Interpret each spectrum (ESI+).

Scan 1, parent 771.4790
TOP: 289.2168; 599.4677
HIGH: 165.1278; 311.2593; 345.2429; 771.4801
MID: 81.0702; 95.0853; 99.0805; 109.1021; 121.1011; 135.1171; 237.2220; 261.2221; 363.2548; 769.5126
Small ions: 165.1278 C11H17O+, 135.1171 C10H15+, 121.1011 C9H13+, 99.0805 C6H11O+, 95.0853 C7H11+, 81.0702 C6H9+. tR 1001 s.

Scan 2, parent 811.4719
TOP: 639.4585; 811.4711 [precursor]
HIGH: 195.0028 [C3H9NaO6P+]
MID: 307.2256 [C19H31O3+]; 347.2177 [C19H32NaO4+]
Tentative composition C41H73NaO12P+. tR 987 s.

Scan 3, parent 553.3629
TOP: 130.0650 [C9H8N+]; 186.1277 [C13H16N+]
HIGH: 286.1804 [C18H24NO2+]; 553.3636 [precursor]
Tentative composition C33H49N2O5+. tR 1012 s.

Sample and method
Organism: Vibrio
MS platform: impact II
Sample: extract: Lyophilized; medium: agar; strain: Of7-H2
Dataset: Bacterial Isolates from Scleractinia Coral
